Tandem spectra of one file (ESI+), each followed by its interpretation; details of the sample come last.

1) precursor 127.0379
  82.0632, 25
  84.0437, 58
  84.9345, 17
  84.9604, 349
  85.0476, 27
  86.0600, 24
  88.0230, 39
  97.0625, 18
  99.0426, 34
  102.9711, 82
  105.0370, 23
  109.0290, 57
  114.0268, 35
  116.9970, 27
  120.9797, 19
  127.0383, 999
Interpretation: Likely inorganic or metal-containing ion. A better scan would help confirm this. Confidence 0.78. It comes off at 36 s.

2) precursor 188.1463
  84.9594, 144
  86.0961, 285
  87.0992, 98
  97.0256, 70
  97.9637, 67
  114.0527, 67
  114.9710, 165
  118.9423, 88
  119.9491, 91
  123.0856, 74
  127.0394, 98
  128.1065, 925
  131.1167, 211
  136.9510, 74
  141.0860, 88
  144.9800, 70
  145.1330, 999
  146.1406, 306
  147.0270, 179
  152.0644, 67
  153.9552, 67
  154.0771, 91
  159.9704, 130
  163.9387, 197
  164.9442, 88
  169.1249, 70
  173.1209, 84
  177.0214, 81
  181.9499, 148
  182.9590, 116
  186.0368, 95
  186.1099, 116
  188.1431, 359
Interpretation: Small ions: 86.0961 C5H12N+. Commonly read as 86.0961 (leucine or isoleucine immonium), though other structures fit. It comes off at 47 s.

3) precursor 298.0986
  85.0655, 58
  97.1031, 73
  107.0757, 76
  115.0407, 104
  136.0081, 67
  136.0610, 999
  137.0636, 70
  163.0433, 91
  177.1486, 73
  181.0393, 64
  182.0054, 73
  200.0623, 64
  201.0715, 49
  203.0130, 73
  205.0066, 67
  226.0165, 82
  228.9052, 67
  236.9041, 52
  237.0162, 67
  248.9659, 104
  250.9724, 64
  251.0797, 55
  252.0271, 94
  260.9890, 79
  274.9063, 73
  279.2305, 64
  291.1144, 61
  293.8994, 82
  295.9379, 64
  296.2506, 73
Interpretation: [M+H]+ of C11H15N5O3S; a weak lead is 5'-methylthioadenosine, CSCC1OC(n2cnc3c(N)ncnc32)C(O)C1O or something close to it. A better scan would help confirm this. Confidence 0.52. It comes off at 67 s.
Ranked candidates for C11H15N5O3S [M+H]+: 5'-methylthioadenosine, CSCC1OC(n2cnc3c(N)ncnc32)C(O)C1O 21%; CSC1C(O)C(CO)OC1n1cnc2c(N)ncnc21 7%; 2-(6-aminopurin-9-yl)-5-(2-sulfanylethyl)oxolane-3,4-diol, Nc1ncnc2c1ncn2C1OC(CCS)C(O)C1O 3%; other 69%
Peak assignments: 85.0655 = C5H9O+; 115.0407 = C8H5N+•; 136.0610 = C5H6N5+ loss of C6H10O3S; 163.0433 = C6H11O3S+ loss of C5H5N5; 205.0066 = C9H5N2O2S+ loss of C2H11N3O

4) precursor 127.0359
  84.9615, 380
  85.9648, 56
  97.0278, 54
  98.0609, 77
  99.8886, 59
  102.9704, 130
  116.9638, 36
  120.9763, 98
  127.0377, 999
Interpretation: Likely inorganic or metal-containing ion. A better scan would help confirm this. Confidence 0.58. It comes off at 68 s.

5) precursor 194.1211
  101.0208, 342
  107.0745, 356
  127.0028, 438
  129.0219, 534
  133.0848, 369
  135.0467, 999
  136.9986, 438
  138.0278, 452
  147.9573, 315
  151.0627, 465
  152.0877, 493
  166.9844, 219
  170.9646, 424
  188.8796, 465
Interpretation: Precursor loses C3H9N to 135.0467. It comes off at 75 s.

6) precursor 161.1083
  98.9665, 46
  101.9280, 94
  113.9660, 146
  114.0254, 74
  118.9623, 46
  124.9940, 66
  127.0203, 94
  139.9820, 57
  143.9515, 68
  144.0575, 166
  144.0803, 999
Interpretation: [M+H]+ of C10H12N2; best candidate, uncertain: Tryptamine, NCCc1c[nH]c2ccccc12. A better scan would help confirm this. Confidence 0.59. It comes off at 79 s.
Ranked candidates for C10H12N2 [M+H]+: Tryptamine, NCCc1c[nH]c2ccccc12 59%; other 41%
Peak assignments: 144.0803 = C10H10N+ loss of NH3

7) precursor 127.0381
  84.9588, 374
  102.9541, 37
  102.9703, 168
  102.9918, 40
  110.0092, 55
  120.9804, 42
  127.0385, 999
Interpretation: Likely inorganic or metal-containing ion. Confidence 0.80. It comes off at 81 s.

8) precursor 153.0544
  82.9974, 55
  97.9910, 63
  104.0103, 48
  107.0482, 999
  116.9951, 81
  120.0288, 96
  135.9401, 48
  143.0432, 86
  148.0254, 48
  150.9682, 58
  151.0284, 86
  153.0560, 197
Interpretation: Ion C8H9O3+, likely [M+H]+ of C8H8O3; structure open. A better scan would help confirm this. Confidence 0.90. It comes off at 87 s.
Ranked candidates for C8H8O3 [M+H]+: Phenoxyacetic acid, O=C(O)COc1ccccc1 7%; 4-hydroxyphenylacetic acid, O=C(O)Cc1ccc(O)cc1 5%; Mandelic acid, O=C(O)C(O)c1ccccc1 3%; other 85%
Peak assignments: 107.0482 = C7H7O+ loss of CH2O2; 153.0560 = precursor

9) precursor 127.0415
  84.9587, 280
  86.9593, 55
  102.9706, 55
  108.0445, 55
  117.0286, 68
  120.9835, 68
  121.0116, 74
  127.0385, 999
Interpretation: Likely inorganic or metal-containing ion. A better scan would help confirm this. Confidence 0.72. It comes off at 88 s.

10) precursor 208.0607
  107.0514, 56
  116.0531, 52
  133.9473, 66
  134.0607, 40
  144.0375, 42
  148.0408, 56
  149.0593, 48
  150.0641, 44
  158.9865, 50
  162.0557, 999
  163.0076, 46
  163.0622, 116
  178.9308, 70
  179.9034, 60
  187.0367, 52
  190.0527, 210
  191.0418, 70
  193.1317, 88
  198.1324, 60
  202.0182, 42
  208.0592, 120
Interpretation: Ion C10H10NO4+, likely [M+H]+ of C10H9NO4; structure open. A better scan would help confirm this. Confidence 0.92. It comes off at 92 s.
Ranked candidates for C10H9NO4 [M+H]+: 2-(6-hydroxy-2-oxo-1,3-dihydroindol-3-yl)acetic acid, O=C(O)CC1C(=O)Nc2cc(O)ccc21 15%; 2-(5-hydroxy-2-oxo-1,3-dihydroindol-3-yl)acetic acid, O=C(O)CC1C(=O)Nc2ccc(O)cc21 (in silico) 6%; other 79%
Peak assignments: 134.0607 = C8H8NO+ loss of C2H2O3; 149.0593 = C9H9O2+ loss of CHNO2; 162.0557 = C9H8NO2+ loss of CH2O2; 163.0622 = C9H9NO2+•; 208.0592 = precursor

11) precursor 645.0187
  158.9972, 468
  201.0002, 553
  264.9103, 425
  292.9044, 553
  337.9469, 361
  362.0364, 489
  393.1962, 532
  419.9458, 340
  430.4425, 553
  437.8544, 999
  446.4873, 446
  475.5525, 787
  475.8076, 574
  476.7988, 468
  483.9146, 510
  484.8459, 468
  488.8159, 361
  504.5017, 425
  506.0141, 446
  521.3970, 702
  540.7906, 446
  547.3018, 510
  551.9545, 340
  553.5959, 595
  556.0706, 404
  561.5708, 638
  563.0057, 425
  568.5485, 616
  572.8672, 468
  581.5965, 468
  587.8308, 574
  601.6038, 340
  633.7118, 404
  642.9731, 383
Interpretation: Likely inorganic or metal-containing ion. Confidence 0.65. It comes off at 97 s.

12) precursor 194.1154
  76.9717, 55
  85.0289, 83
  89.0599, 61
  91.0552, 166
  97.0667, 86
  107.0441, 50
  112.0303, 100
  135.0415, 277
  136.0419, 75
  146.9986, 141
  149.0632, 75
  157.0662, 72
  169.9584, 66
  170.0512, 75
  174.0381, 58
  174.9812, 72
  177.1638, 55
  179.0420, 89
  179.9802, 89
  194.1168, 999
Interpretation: Precursor loses C3H9N to 135.0415. Small ions: 89.0599 C4H9O2+, 85.0289 C4H5O2+. Commonly read as 89.0599 (polyethylene glycol unit), though other structures fit. It comes off at 101 s.

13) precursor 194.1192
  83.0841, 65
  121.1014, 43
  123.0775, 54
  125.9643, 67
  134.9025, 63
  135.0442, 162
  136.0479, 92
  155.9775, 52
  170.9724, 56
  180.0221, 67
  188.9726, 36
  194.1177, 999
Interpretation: Ion formula C11H16NO2+; adduct and structure open. A better scan would help confirm this. It comes off at 103 s.

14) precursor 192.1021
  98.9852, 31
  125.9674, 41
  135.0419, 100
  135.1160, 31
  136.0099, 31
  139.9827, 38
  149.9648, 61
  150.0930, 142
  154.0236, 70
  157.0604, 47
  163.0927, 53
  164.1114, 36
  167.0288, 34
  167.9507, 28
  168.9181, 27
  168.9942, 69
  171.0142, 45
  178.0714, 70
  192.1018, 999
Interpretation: Tentative composition C11H14NO2+. A better scan would help confirm this. It comes off at 123 s.

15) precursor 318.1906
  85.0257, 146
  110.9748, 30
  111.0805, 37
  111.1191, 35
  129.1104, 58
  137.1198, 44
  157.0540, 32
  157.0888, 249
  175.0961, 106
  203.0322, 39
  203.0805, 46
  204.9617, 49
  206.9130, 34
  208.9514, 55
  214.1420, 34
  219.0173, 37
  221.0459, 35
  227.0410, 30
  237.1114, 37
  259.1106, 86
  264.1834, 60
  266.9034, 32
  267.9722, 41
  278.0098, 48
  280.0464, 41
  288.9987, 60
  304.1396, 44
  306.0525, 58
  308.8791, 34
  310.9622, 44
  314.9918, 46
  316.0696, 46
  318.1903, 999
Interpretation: Ion formula C15H28NO6+; adduct and structure open. A better scan would help confirm this. It comes off at 128 s.

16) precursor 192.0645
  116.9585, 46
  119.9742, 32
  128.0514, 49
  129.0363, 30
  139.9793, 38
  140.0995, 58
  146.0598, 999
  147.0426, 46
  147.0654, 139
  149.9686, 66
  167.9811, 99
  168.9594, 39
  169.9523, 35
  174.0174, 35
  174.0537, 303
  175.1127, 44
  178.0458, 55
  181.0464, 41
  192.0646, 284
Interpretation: Precursor loses H2O to 174.0537, CH2O2 to 146.0598. It comes off at 130 s.

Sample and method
Sample origin: Homo sapiens
Instrument: impact
Study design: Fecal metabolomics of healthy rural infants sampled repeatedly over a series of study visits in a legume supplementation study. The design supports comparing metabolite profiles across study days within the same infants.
Clinical group: healthy
Time: day 24
Material: feces
Method: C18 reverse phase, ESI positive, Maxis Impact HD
Extract: ethanol-water (9:1)
Project: Malawi Legume Study
